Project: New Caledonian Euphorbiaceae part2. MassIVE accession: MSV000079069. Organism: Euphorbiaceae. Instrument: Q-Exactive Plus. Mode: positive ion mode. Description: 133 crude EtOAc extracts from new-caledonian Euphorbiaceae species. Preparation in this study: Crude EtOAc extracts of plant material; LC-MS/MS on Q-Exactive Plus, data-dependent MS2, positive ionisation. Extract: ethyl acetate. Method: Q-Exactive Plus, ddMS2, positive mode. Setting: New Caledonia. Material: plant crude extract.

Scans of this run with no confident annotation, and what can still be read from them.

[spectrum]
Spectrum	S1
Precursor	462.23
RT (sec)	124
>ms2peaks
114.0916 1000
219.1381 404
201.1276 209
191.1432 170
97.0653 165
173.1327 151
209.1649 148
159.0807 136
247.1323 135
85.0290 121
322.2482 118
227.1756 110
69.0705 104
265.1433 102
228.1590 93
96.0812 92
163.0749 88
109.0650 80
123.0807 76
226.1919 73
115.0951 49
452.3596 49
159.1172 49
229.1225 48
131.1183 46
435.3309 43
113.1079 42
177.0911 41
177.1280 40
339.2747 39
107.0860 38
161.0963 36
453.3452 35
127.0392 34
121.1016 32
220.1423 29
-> Small ions: 173.1327 C13H17+, 123.0807 C8H11O+, 114.0916 C6H12NO+, 109.0650 C7H9O+, 97.0653 C6H9O+, 96.0812 C6H10N+, 85.0290 C4H5O2+.

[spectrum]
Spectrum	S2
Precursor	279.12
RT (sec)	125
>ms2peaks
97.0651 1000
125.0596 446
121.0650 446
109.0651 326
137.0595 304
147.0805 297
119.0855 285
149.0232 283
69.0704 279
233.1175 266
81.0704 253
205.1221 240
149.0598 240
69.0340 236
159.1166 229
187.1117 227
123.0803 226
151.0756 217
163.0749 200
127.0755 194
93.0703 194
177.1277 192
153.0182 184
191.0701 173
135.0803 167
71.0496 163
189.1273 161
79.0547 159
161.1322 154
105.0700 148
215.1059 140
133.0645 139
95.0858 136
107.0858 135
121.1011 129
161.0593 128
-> Small ions: 151.0756 C9H11O2+, 135.0803 C9H11O+, 127.0755 C7H11O2+, 125.0596 C7H9O2+, 123.0803 C8H11O+, 121.1011 C9H13+, 121.0650 C8H9O+, 119.0855 C9H11+, 109.0651 C7H9O+, 107.0858 C8H11+, 105.0700 C8H9+, 97.0651 C6H9O+, 95.0858 C7H11+, 93.0703 C7H9+, 81.0704 C6H9+, 79.0547 C6H7+, 71.0496 C4H7O+, 69.0704 C5H9+, 69.0340 C4H5O+.

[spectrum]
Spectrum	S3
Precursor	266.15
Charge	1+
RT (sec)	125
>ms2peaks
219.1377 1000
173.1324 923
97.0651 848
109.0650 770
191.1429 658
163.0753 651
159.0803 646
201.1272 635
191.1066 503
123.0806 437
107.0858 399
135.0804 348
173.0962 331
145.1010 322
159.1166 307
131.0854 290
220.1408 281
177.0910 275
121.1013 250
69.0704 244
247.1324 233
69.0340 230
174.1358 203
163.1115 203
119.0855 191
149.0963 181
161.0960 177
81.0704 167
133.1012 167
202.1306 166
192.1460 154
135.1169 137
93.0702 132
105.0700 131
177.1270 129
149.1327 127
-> Small ions: 173.1324 C13H17+, 163.1115 C11H15O+, 161.0960 C11H13O+, 159.1166 C12H15+, 159.0803 C11H11O+, 149.1327 C11H17+, 149.0963 C10H13O+, 145.1010 C11H13+, 135.1169 C10H15+, 135.0804 C9H11O+, 133.1012 C10H13+, 131.0854 C10H11+, 123.0806 C8H11O+, 121.1013 C9H13+, 119.0855 C9H11+, 109.0650 C7H9O+, 107.0858 C8H11+, 105.0700 C8H9+, 97.0651 C6H9O+, 93.0702 C7H9+, 81.0704 C6H9+, 69.0704 C5H9+, 69.0340 C4H5O+.

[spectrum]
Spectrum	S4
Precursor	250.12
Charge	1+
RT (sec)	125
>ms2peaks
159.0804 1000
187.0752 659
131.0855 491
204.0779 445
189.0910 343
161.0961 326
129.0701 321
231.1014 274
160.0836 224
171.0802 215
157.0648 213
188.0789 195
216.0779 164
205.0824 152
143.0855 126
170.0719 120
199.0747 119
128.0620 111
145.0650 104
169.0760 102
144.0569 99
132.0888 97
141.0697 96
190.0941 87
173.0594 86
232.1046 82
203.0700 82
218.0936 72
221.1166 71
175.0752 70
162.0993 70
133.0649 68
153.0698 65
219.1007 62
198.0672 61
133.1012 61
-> Small ions: 171.0802 C12H11O+, 159.0804 C11H11O+, 143.0855 C11H11+, 141.0697 C11H9+, 133.1012 C10H13+, 131.0855 C10H11+, 129.0701 C10H9+.

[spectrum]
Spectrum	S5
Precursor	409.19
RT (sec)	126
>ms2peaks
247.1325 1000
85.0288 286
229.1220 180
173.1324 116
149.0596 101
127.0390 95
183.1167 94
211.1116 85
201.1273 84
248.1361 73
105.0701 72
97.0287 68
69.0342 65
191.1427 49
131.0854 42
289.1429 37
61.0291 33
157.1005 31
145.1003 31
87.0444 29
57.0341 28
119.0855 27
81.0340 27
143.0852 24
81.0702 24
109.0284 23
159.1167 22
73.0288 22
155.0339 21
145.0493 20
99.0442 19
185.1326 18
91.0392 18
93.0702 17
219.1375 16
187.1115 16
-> Small ions: 173.1324 C13H17+, 127.0390 C6H7O3+, 105.0701 C8H9+, 97.0287 C5H5O2+, 85.0288 C4H5O2+.

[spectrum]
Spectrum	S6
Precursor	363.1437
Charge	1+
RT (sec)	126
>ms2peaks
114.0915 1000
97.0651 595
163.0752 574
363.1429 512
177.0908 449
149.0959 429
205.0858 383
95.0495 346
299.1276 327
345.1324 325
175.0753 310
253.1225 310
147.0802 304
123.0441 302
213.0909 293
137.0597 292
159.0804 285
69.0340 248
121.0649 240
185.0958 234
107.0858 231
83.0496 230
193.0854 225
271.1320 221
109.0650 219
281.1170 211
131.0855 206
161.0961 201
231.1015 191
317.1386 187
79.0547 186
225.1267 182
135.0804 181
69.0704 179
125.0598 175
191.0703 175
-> Small ions: 149.0959 C10H13O+, 147.0802 C10H11O+, 135.0804 C9H11O+, 131.0855 C10H11+, 125.0598 C7H9O2+, 123.0441 C7H7O2+, 121.0649 C8H9O+, 114.0915 C6H12NO+, 109.0650 C7H9O+, 107.0858 C8H11+, 97.0651 C6H9O+, 95.0495 C6H7O+, 83.0496 C5H7O+, 79.0547 C6H7+, 69.0704 C5H9+, 69.0340 C4H5O+.

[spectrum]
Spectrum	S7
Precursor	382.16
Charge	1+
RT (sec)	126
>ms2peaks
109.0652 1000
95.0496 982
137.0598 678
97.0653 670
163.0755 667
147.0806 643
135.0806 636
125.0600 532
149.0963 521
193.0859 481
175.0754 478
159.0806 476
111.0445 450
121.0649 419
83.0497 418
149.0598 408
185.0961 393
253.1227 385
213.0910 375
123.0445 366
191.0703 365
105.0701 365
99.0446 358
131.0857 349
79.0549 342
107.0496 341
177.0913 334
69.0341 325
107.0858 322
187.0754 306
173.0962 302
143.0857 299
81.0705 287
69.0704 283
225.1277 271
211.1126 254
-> Small ions: 149.0963 C10H13O+, 143.0857 C11H11+, 135.0806 C9H11O+, 131.0857 C10H11+, 125.0600 C7H9O2+, 123.0445 C7H7O2+, 121.0649 C8H9O+, 111.0445 C6H7O2+, 109.0652 C7H9O+, 107.0858 C8H11+, 107.0496 C7H7O+, 105.0701 C8H9+, 99.0446 C5H7O2+, 97.0653 C6H9O+, 95.0496 C6H7O+, 83.0497 C5H7O+, 81.0705 C6H9+, 69.0704 C5H9+.

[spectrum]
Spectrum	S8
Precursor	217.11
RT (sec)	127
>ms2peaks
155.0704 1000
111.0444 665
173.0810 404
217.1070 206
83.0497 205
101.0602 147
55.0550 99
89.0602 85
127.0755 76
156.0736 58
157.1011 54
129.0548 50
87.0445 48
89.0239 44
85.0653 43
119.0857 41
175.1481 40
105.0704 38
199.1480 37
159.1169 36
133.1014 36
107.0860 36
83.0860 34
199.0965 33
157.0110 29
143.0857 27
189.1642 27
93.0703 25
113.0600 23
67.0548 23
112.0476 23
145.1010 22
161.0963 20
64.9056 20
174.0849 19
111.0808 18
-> Small ions: 157.1011 C12H13+, 83.0497 C5H7O+.

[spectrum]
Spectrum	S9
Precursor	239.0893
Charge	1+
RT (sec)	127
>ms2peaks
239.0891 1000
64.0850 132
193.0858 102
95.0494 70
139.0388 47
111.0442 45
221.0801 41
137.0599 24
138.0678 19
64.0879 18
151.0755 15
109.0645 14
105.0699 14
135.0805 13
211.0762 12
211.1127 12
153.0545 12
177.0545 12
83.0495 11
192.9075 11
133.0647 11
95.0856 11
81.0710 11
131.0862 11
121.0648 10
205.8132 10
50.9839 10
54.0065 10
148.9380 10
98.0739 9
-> Small ions: 153.0545 C8H9O3+, 139.0388 C7H7O3+, 111.0442 C6H7O2+, 109.0645 C7H9O+, 95.0856 C7H11+, 95.0494 C6H7O+, 83.0495 C5H7O+.

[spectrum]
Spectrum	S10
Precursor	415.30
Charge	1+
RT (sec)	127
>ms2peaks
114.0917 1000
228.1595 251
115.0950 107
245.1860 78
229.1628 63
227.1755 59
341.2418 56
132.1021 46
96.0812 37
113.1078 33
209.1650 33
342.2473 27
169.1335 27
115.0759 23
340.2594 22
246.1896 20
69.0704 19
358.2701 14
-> Small ions: 114.0917 C6H12NO+.

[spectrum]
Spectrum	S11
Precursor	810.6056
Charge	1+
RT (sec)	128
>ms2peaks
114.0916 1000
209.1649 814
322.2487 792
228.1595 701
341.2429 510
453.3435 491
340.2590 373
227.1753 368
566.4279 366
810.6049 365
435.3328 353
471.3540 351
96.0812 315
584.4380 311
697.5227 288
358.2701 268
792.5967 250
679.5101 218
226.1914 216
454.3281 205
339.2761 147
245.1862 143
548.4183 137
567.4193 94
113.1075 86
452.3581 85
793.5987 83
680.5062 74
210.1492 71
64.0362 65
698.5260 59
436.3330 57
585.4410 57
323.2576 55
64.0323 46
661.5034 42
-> Small ions: 114.0916 C6H12NO+, 113.1075 C6H13N2+, 96.0812 C6H10N+.

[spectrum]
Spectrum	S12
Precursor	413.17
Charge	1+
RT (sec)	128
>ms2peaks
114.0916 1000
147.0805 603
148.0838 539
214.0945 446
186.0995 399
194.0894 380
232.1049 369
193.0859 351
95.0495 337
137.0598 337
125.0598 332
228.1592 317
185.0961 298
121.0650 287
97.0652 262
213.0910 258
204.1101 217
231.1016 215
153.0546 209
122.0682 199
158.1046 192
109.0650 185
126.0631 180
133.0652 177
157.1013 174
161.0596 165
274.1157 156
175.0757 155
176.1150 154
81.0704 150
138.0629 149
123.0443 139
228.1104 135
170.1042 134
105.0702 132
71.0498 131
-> Small ions: 170.1042 C6H12N5O+, 157.1013 C12H13+, 153.0546 C8H9O3+, 125.0598 C7H9O2+, 123.0443 C7H7O2+, 121.0650 C8H9O+, 114.0916 C6H12NO+, 109.0650 C7H9O+, 105.0702 C8H9+, 97.0652 C6H9O+, 95.0495 C6H7O+, 81.0704 C6H9+.

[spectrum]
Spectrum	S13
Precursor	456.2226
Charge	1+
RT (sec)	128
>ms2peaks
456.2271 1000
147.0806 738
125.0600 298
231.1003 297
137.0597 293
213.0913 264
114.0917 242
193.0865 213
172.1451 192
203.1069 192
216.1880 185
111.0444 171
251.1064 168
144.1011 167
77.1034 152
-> Small ions: 172.1451 C8H18N3O+, 125.0600 C7H9O2+, 114.0917 C6H12NO+, 111.0444 C6H7O2+.

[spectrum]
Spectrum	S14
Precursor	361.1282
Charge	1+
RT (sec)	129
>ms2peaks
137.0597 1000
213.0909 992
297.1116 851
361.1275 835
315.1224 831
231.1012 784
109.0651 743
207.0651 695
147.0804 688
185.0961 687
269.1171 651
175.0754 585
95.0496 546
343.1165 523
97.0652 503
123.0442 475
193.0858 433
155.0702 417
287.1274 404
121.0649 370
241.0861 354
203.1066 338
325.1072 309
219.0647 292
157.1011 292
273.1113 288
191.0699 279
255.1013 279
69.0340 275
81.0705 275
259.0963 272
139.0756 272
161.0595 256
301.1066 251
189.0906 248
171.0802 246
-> Small ions: 171.0802 C12H11O+, 157.1011 C12H13+, 155.0702 C8H11O3+, 139.0756 C8H11O2+, 123.0442 C7H7O2+, 121.0649 C8H9O+, 109.0651 C7H9O+, 97.0652 C6H9O+, 95.0496 C6H7O+, 81.0705 C6H9+, 69.0340 C4H5O+.

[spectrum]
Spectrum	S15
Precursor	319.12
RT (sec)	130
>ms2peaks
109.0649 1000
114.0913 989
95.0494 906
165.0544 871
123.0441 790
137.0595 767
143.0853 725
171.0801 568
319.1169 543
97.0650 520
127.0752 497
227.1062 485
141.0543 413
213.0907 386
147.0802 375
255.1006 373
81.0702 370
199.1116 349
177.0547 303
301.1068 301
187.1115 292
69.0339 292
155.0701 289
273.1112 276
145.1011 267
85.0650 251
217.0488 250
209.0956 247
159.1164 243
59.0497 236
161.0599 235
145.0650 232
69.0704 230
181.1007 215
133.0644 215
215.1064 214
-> Small ions: 155.0701 C8H11O3+, 147.0802 C10H11O+, 145.1011 C11H13+, 143.0853 C11H11+, 127.0752 C7H11O2+, 123.0441 C7H7O2+, 114.0913 C6H12NO+, 109.0649 C7H9O+, 97.0650 C6H9O+, 95.0494 C6H7O+, 85.0650 C5H9O+, 81.0702 C6H9+, 69.0704 C5H9+, 69.0339 C4H5O+, 59.0497 C3H7O+.

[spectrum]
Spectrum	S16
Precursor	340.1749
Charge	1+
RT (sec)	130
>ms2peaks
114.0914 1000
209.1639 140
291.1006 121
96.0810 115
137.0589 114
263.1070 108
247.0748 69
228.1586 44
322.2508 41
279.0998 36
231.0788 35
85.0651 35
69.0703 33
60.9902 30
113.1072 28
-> Small ions: 114.0914 C6H12NO+, 96.0810 C6H10N+.
